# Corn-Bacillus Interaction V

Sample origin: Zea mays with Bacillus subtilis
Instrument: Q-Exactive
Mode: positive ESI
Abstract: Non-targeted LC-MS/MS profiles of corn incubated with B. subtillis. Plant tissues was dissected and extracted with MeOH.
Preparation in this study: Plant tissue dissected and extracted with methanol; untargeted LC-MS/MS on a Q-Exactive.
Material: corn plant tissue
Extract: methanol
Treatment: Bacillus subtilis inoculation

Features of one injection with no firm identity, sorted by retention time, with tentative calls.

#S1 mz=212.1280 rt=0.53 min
212.1283(10.9) C11H18NO3+ precursor / 201.0099(5.2) / 195.1237(3.0) / 194.1205(25.5) / 194.0466(3.0)
190.9891(5.2) / 189.0096(5.1) / 182.1196(4.2) / 172.9549(5.9) / 170.9989(5.8)
166.0499(9.5) / 164.0359(4.6) / 161.0138(5.5) / 158.9987(5.8) / 156.0675(6.0)
150.0559(4.7) C8H8NO2+ loss of C3H10O / 149.0446(4.9) / 148.0393(44.0) / 146.9986(7.2) / 139.0408(7.8)
138.0547(12.4) C7H8NO2+ loss of C4H10O / 135.1180(2.9) / 128.9875(5.7) / 127.0406(6.2) / 126.0929(5.5)
122.0698(10.5) / 121.0648(100.0) C8H9O+ loss of C3H9NO2 / 116.9872(7.3) / 110.0601(14.5) C6H8NO+ / 98.9754(13.2)
97.0295(16.1) / 93.0709(6.7) C7H9+ / 88.0767(16.6) C4H10NO+ / 85.0294(11.1) C4H5O2+ / 84.9606(6.5)
81.0706(3.1)
Call: Likely formula C11H17NO3 ([M+H]+, ion C11H18NO3+). A better scan would help confirm this.
Structure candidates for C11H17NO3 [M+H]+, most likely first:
- 19% CC(NCCc1ccc(O)cc1)C(O)O
- 4% OCC(O)CNCCc1ccc(O)cc1
- 77% something else

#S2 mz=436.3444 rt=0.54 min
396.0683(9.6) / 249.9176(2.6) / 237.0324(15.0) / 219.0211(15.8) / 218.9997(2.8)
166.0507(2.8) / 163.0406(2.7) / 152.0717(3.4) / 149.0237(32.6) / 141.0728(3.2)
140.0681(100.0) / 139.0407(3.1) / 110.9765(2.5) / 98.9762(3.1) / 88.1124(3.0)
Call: Tentative composition C26H46NO4+. A better scan would help confirm this. Much of the strong signal is not assigned to this ion.

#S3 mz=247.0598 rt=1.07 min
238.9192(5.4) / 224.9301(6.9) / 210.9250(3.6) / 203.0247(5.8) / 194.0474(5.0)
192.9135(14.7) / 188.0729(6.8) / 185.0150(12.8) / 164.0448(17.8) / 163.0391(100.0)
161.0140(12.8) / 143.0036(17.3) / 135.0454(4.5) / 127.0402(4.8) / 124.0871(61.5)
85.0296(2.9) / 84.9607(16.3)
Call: Likely formula C13H10O5 ([M+H]+, ion C13H11O5+). Much of the strong signal is not assigned to this ion.

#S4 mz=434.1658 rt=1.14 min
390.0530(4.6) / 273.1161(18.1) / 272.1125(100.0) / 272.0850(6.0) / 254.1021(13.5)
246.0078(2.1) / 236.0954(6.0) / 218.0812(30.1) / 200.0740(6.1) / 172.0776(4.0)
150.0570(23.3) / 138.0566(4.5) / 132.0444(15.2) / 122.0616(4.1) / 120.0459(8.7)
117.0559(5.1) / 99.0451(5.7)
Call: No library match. No formula scored well. Mass differences fit C6H10O5 to 272.1125, C6H12O6 to 254.1021.

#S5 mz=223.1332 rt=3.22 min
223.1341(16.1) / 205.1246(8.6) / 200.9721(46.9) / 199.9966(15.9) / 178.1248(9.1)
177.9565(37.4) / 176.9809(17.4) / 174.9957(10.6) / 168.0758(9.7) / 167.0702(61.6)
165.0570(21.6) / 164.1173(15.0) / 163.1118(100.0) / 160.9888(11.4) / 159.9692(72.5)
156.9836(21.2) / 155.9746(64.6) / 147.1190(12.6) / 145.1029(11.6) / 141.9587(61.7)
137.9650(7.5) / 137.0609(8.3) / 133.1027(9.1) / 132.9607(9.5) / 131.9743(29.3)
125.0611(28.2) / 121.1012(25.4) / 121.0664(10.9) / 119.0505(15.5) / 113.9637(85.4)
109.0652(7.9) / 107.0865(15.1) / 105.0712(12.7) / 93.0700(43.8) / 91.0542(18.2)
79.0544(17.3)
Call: The ion is C13H19O3+. A better scan would help confirm this. Much of the strong signal is not assigned to this ion.

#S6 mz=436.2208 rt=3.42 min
405.2130(4.9) / 404.2132(11.4) / 352.1517(4.7) C19H23NNaO4+ loss of C4H8N2 / 351.1444(26.8) C19H22NNaO4+• / 334.1369(24.1)
333.1330(100.0) C19H20NNaO3+• / 315.1273(18.5) / 305.1394(3.2) / 288.9844(2.9) / 287.1289(5.5) C17H19O4+
284.9876(2.7) / 280.0429(2.7) / 269.1754(3.1) / 269.1197(4.4) / 268.7926(3.0)
268.0575(3.1) / 267.0461(3.3) / 265.0939(2.9) / 264.0913(18.7) / 262.1107(5.3)
253.0890(3.2) / 213.1319(2.7) / 210.9302(2.8) / 167.0357(3.4) / 157.8419(2.8)
153.0561(5.3) / 149.0256(17.9) / 126.9796(2.8) / 104.9932(4.1) / 89.0601(3.4)
86.0972(2.9) / 81.0709(5.3) C6H9+ / 80.0520(2.6)
Call: Tentative composition C23H31N3NaO4+. This ion alone may not settle the call.

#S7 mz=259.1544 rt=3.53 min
259.1539(62.6) C13H23O5+ precursor / 241.1458(11.4) / 237.9111(21.0) / 228.1340(11.5) / 227.1280(83.4) C12H19O4+ loss of CH4O
223.1383(7.8) / 209.1195(12.2) / 192.9420(12.5) / 192.1131(10.8) / 191.1068(68.2) C12H15O2+ loss of CH8O3
190.1253(11.2) / 186.9693(9.6) / 181.1252(31.8) / 173.0983(30.5) / 172.9546(29.2)
163.1141(100.0) / 155.0873(10.4) / 154.9432(7.0) / 149.0980(39.9) / 145.1012(49.9) C11H13+
135.1186(38.4) / 131.0869(23.4) / 129.9891(7.8) / 121.1012(93.8) C9H13+ / 119.0867(22.7)
113.0603(6.9) C6H9O2+ / 111.0450(13.2) C6H7O2+ / 107.0863(12.5) C8H11+ / 107.0501(25.7) C7H7O+ / 105.0706(10.7) C8H9+
97.0654(9.7) C6H9O+ / 95.0862(8.8) C7H11+ / 93.0708(28.2) C7H9+ / 91.0550(8.5) C7H7+ / 81.0709(31.7) C6H9+
79.0551(12.0) C6H7+
Call: Tentative composition C13H23O5+. This ion alone may not settle the call.

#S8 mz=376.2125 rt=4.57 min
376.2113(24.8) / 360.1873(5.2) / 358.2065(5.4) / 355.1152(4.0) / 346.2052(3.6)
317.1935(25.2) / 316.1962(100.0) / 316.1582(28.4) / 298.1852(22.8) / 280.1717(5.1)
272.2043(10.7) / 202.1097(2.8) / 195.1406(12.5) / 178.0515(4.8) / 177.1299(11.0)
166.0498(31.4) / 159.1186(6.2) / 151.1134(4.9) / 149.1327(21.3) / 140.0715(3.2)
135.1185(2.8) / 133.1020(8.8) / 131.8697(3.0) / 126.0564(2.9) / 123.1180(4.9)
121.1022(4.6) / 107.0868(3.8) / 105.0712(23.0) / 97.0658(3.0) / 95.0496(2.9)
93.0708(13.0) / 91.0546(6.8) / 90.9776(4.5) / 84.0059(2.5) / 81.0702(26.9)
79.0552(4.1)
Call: Tentative composition C21H30NO5+. Much of the strong signal is not assigned to this ion.

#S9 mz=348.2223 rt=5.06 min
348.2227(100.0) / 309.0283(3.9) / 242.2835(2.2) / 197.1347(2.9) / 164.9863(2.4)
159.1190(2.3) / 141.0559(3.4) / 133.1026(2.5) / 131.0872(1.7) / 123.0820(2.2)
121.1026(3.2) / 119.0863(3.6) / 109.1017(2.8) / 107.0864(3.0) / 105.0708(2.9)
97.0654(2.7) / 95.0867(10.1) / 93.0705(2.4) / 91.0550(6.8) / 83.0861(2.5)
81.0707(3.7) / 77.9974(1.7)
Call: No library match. No formula scored well. Fragments with one fitting formula: 119.0863 C9H11+, 109.1017 C8H13+, 97.0654 C6H9O+, 93.0705 C7H9+, 83.0861 C6H11+.

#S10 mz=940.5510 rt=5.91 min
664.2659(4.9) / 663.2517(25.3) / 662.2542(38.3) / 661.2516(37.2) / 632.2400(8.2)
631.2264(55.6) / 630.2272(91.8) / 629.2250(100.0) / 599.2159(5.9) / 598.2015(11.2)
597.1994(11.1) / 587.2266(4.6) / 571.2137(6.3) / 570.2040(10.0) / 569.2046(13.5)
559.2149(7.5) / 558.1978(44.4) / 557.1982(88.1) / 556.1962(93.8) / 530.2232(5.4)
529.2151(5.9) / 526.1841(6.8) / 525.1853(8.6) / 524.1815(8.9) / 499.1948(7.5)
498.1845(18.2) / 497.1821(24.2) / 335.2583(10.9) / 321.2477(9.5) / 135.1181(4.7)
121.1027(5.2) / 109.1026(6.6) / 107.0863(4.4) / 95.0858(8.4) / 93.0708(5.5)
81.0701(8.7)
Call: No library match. No formula scored well. Fragments with one fitting formula: 95.0858 C7H11+, 81.0701 C6H9+.

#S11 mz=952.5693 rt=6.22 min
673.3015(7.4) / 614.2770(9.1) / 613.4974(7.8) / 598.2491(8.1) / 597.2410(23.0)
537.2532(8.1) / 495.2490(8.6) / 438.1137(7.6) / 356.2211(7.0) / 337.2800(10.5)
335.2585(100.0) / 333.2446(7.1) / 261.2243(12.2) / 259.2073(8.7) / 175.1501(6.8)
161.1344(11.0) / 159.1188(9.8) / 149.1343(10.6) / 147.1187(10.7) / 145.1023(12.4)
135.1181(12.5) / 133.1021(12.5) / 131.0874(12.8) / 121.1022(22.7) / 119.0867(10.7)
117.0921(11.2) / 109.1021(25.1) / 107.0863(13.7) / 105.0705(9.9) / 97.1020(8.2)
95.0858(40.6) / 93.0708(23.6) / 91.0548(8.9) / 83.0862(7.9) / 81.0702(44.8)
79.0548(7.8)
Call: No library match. No formula scored well. Fragments with one fitting formula: 107.0863 C8H11+, 105.0705 C8H9+, 95.0858 C7H11+, 91.0548 C7H7+, 83.0862 C6H11+, 81.0702 C6H9+, 79.0548 C6H7+.

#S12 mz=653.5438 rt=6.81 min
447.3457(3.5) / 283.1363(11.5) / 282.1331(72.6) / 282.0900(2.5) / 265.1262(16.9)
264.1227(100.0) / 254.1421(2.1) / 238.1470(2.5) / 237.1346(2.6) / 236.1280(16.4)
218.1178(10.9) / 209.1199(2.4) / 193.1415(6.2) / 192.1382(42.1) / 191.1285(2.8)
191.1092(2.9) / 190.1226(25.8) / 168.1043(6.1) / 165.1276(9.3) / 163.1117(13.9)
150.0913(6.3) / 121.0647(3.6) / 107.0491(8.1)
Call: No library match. No formula scored well. Fragments with one fitting formula: 165.1276 C11H17O+, 163.1117 C11H15O+, 150.0913 C9H12NO+, 107.0491 C7H7O+.
